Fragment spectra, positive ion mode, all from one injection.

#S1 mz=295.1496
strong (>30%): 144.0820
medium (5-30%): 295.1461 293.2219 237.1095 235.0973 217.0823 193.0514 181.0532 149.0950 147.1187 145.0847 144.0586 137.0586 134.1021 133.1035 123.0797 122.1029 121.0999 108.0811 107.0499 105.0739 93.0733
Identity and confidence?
Fragments with one fitting formula: 108.0811 C7H10N+, 107.0499 C7H7O+. Formula: undetermined. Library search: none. RT 253 s.

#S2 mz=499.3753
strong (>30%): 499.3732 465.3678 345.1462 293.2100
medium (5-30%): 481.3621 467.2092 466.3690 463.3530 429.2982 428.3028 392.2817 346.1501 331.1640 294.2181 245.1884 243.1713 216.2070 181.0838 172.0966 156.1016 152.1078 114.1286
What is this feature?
Tentative composition C27H51N2O6+. (p = 0.76). RT 265 s.
Peak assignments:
114.1286: C7H16N+
152.1078: C9H14NO+
156.1016: C8H14NO2+
172.0966: C8H14NO3+
243.1713: C12H23N2O3+
293.2100: C18H29O3+
294.2181: C18H30O3+•
428.3028: C23H42NO6+
429.2982: C22H41N2O6+
463.3530: C27H47N2O4+
481.3621: C27H49N2O5+
499.3732: C27H51N2O6+ (precursor)

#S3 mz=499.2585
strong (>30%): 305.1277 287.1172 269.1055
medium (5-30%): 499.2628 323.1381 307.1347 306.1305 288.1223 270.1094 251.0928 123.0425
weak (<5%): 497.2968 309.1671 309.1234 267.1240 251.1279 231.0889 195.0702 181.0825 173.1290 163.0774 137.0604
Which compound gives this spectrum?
Formula candidates: C23H39N4O6S+, score 0.09. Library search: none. RT 282 s.

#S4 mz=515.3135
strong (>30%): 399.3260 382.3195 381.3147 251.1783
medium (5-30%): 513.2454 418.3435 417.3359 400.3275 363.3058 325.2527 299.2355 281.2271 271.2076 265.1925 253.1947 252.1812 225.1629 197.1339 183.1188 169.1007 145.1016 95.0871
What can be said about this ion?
Tentative composition C27H48O7P+. RT 293 s.

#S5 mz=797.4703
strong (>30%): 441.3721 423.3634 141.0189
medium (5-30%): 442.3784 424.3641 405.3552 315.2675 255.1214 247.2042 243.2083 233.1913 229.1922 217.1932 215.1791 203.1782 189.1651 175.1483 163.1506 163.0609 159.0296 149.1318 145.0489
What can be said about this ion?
Fragments with one fitting formula: 141.0189 C6H5O4+. Formula: undetermined. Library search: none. RT 311 s.

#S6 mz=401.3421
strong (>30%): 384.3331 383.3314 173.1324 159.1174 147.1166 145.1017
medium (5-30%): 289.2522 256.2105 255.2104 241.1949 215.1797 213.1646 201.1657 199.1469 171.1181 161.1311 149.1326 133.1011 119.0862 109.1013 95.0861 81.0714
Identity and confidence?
[M+H-2H2O]+ of C27H48O4; probably 5beta-cholestane-3alpha,7alpha,12alpha,26-tetrol, CC(CO)CCCC(C)C1CCC2C3C(O)CC4CC(O)CCC4(C)C3CC(O)C12C or a near isomer. Likely class: Steroids and steroid derivatives. (p = 0.77). RT 317 s.
Peak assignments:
95.0861: C7H11+
109.1013: C8H13+
119.0862: C9H11+
133.1011: C10H13+
145.1017: C11H13+
147.1166: C11H15+
149.1326: C11H17+
159.1174: C12H15+
171.1181: C13H15+
173.1324: C13H17+
213.1646: C16H21+
215.1797: C16H23+
241.1949: C18H25+
255.2104: C19H27+
289.2522: C20H33O+
383.3314: C27H43O+
Chance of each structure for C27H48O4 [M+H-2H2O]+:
5beta-cholestane-3alpha,7alpha,12alpha,26-tetrol, CC(CO)CCCC(C)C1CCC2C3C(O)CC4CC(O)CCC4(C)C3CC(O)C12C, p=0.24
other, p=0.76

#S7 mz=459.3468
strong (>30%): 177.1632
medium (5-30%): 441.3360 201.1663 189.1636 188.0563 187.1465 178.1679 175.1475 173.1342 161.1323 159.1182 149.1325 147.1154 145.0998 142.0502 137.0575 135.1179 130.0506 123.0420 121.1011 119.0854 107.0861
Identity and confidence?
C29H47O4+; most likely C29H46O4 as [M+H]+. No structure assigned. Likely class: Prenol lipids. A better scan would help confirm this. (p = 0.85). RT 326 s.
Peak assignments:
107.0861: C8H11+
119.0854: C9H11+
121.1011: C9H13+
135.1179: C10H15+
149.1325: C11H17+
161.1323: C12H17+
175.1475: C13H19+
177.1632: C13H21+
189.1636: C14H21+
441.3360: C29H45O3+

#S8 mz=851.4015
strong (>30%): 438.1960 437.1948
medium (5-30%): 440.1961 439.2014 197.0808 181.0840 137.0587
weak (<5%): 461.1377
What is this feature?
Tentative composition C48H60NaO12+. (p = 0.79). RT 334 s.
Peak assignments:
181.0840: C8H14NaO3+
197.0808: C10H13O4+

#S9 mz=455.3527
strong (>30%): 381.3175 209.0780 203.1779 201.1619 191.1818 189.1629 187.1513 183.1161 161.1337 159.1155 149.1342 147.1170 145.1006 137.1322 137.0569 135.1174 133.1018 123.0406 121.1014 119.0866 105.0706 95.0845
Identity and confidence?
Composition C30H47O3+; not identified further. RT 337 s.

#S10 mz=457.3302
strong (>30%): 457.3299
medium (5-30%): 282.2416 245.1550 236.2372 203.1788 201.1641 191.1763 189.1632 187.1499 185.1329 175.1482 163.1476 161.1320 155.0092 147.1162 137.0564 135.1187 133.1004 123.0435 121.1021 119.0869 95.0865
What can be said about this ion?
Composition C29H45O4+; not identified further. A better scan would help confirm this. (p = 0.92). RT 338 s.
Peak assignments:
95.0865: C7H11+
121.1021: C9H13+
133.1004: C10H13+
147.1162: C11H15+
161.1320: C12H17+
163.1476: C12H19+
175.1482: C13H19+
185.1329: C14H17+
189.1632: C14H21+
201.1641: C15H21+
203.1788: C15H23+
245.1550: C16H21O2+
457.3299: C29H45O4+ (precursor)
Chance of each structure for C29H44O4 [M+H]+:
30-Norhederagenin, C=C1CCC2(C(=O)O)CCC3(C)C(=CCC4C5(C)CCC(O)C(C)(CO)C5CCC43C)C2C1, p=0.12
other, p=0.88

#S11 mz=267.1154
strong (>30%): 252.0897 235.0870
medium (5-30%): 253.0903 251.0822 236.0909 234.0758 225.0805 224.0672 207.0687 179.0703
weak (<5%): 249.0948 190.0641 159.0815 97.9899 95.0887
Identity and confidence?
Likely metal adduct ion. (p = 0.80). RT 339 s.

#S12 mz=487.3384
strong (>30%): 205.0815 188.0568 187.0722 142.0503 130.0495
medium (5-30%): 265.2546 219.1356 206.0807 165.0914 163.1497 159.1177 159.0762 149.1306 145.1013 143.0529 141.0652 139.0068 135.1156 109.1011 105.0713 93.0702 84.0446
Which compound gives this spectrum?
C25H47N2O7+; most likely C25H46N2O7 as [M+H]+. No structure assigned. (p = 0.79). RT 341 s.
Peak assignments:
84.0446: C4H6NO+
93.0702: C7H9+
109.1011: C8H13+
130.0495: C5H8NO3+
141.0652: C6H9N2O2+
142.0503: C6H8NO3+
145.1013: C11H13+
159.0762: C6H11N2O3+
159.1177: C12H15+
165.0914: C10H13O2+
187.0722: C7H11N2O4+
205.0815: C7H13N2O5+
206.0807: C11H12NO3+
Chance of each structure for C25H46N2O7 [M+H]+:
CCCCCCC(O)CCCCCCCCCCC(=O)NC(CCC(=O)NCC(=O)O)C(=O)O (in silico), p=0.17
other, p=0.83

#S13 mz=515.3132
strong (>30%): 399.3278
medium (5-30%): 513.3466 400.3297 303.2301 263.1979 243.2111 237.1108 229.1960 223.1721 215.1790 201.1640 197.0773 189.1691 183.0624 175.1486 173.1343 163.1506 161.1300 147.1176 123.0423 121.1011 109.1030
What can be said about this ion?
Fragments with one fitting formula: 147.1176 C11H15+, 121.1011 C9H13+. Formula: undetermined. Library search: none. RT 343 s.

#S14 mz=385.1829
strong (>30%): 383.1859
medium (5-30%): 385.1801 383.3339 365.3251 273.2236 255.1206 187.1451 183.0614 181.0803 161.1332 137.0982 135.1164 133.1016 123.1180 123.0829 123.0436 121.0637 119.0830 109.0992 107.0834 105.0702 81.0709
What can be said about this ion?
Fragments with one fitting formula: 161.1332 C12H17+, 135.1164 C10H15+, 133.1016 C10H13+, 105.0702 C8H9+. Formula: undetermined. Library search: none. RT 351 s.

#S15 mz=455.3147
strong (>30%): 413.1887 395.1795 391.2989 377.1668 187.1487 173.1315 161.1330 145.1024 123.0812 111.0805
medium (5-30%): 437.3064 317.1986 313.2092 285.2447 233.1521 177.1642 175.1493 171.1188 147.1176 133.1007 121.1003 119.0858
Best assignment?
Tentative composition C29H43O4+. RT 352 s.

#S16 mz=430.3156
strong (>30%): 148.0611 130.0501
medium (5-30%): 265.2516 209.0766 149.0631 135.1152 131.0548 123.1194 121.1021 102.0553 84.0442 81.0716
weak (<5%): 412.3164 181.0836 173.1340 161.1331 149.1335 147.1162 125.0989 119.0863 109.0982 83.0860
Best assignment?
Tentatively 2-(12-hydroxyoctadecanoylamino)pentanedioic acid, CCCCCCC(O)CCCCCCCCCCC(=O)NC(CCC(=O)O)C(=O)O or a related isomer (C23H43NO6, [M+H]+). Likely class: Carboxylic acids and derivatives. (p = 0.53). RT 356 s.
Peak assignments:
84.0442: C4H6NO+
102.0553: C4H8NO2+
121.1021: C9H13+
130.0501: C5H8NO3+
148.0611: C5H10NO4+
161.1331: C12H17+
265.2516: C18H33O+
Chance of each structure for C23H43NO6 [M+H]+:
2-(12-hydroxyoctadecanoylamino)pentanedioic acid, CCCCCCC(O)CCCCCCCCCCC(=O)NC(CCC(=O)O)C(=O)O, p=0.33
3-hydroxyoctadecanoyl glutamic acid, CCCCCCCCCCCCCCCC(O)CC(=O)NC(CCC(=O)O)C(=O)O (in silico), p=0.06
other, p=0.61

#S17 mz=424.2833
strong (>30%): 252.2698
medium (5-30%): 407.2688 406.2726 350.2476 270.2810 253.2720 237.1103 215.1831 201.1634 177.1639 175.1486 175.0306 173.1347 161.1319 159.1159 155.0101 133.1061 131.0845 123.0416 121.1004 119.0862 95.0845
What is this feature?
Tentative composition C20H43NO6P+. (p = 0.78). RT 359 s.
Peak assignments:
119.0862: C9H11+
121.1004: C9H13+
155.0101: C3H8O5P+
161.1319: C12H17+
175.1486: C13H19+
177.1639: C13H21+
201.1634: C15H21+
252.2698: C17H34N+
350.2476: C17H37NO4P+
406.2726: C20H41NO5P+

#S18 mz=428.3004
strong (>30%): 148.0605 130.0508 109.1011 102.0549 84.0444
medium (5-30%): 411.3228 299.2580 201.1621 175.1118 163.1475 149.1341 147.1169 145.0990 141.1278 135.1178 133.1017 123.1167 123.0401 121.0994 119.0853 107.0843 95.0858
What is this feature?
C23H42NO6+; most likely C23H41NO6 as [M+H]+. No structure assigned. Likely class: Carboxylic acids and derivatives. (p = 0.89). RT 364 s.
Peak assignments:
84.0444: C4H6NO+
95.0858: C7H11+
102.0549: C4H8NO2+
109.1011: C8H13+
119.0853: C9H11+
123.1167: C9H15+
130.0508: C5H8NO3+
133.1017: C10H13+
135.1178: C10H15+
141.1278: C9H17O+
147.1169: C11H15+
148.0605: C5H10NO4+
163.1475: C12H19+
175.1118: C12H15O+
299.2580: C18H35O3+

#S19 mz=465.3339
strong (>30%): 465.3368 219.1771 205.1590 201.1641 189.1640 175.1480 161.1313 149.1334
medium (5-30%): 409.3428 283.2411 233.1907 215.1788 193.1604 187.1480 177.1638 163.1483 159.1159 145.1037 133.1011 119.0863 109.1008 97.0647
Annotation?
C29H46NaO3+; most likely C29H46O3 as [M+Na]+. No structure assigned. (p = 0.83). RT 380 s.
Peak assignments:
97.0647: C6H9O+
109.1008: C8H13+
119.0863: C9H11+
133.1011: C10H13+
149.1334: C11H17+
163.1483: C12H19+
175.1480: C13H19+
177.1638: C13H21+
187.1480: C14H19+
189.1640: C14H21+
201.1641: C15H21+
205.1590: C14H21O+
215.1788: C16H23+
233.1907: C16H25O+
409.3428: C27H46NaO+
465.3368: C29H46NaO3+ (precursor)

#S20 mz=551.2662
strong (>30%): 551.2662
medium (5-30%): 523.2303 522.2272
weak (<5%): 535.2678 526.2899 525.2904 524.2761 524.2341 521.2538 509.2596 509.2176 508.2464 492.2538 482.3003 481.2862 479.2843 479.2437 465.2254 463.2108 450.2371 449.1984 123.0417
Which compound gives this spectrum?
Tentative composition C33H35N4O4+. A better scan would help confirm this. RT 404 s.

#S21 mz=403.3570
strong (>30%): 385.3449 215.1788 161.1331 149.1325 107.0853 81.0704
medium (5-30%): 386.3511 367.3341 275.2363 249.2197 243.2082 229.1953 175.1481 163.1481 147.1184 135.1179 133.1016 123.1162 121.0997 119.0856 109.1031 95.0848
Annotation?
Composition C27H47O2+; not identified further. Likely class: Steroids and steroid derivatives. (p = 1.00). RT 414 s.
Peak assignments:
81.0704: C6H9+
95.0848: C7H11+
107.0853: C8H11+
119.0856: C9H11+
123.1162: C9H15+
133.1016: C10H13+
135.1179: C10H15+
149.1325: C11H17+
161.1331: C12H17+
163.1481: C12H19+
175.1481: C13H19+
215.1788: C16H23+
229.1953: C17H25+
275.2363: C19H31O+
Chance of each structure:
CC(CO)CCCC(C)C1CCC2C3CCC4CC(O)CCC4(C)C3CC(O)C12C as [M+H-H2O]+ (in silico), p=0.06
26-hydroxycholesterol, CC(CO)CCCC(C)C1CCC2C3CC=C4CC(O)CCC4(C)C3CCC12C as [M+H]+, p=0.04
CC(CO)CCCC(C)C1CCC2C3CC(O)C4CC(O)CCC4(C)C3CCC12C as [M+H-H2O]+, p=0.04
other, p=0.86

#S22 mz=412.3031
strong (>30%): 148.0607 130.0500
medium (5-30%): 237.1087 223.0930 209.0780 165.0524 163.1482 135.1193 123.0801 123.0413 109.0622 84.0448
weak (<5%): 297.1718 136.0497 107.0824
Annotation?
A weak lead: FA 18:1 amide of glutamic acid, C23H41NO5, [M+H]+. (p = 0.52). RT 420 s.
Peak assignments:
84.0448: C4H6NO+
123.0801: C8H11O+
130.0500: C5H8NO3+
148.0607: C5H10NO4+
163.1482: C12H19+

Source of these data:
Organism: Ceratotherium simum simum
MS platform: maXis
Study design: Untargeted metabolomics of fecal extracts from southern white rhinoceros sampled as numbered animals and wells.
Extract: methanol
Method: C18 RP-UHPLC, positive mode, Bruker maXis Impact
Material: feces
Title: SD Zoo - TheWilds - Maxis
